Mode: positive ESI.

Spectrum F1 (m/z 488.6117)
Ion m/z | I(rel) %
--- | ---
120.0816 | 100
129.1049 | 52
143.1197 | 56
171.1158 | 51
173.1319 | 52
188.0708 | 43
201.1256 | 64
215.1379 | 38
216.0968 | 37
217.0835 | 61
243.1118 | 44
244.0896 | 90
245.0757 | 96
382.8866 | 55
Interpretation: Fragments with one fitting formula: 120.0816 C8H10N+. Often a marker: 120.0816 (phenylalanine immonium); isomers are possible. Eluted at 201 s.

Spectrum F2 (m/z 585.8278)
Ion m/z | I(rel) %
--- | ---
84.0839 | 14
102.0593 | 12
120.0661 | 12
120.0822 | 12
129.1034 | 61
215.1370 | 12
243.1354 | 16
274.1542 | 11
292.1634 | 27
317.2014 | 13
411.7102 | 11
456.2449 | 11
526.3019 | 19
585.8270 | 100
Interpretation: Fragments with one fitting formula: 129.1034 C6H13N2O+, 120.0661 C4H10NO3+. Eluted at 193 s.

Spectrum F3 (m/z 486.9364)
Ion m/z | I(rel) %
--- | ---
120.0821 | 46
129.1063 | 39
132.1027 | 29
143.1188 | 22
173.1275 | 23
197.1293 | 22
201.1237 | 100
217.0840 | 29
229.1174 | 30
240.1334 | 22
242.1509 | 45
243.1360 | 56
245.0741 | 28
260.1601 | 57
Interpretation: Fragments with one fitting formula: 143.1188 C7H15N2O+, 132.1027 C6H14NO2+. Eluted at 209 s.

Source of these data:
Source: Homo sapiens
MS platform: maXis
Material: sputum
Clinical group: cystic fibrosis
Method: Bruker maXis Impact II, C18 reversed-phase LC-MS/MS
Extract: ethyl acetate and methanol
Study: Longitudinal CF Sputum Samples
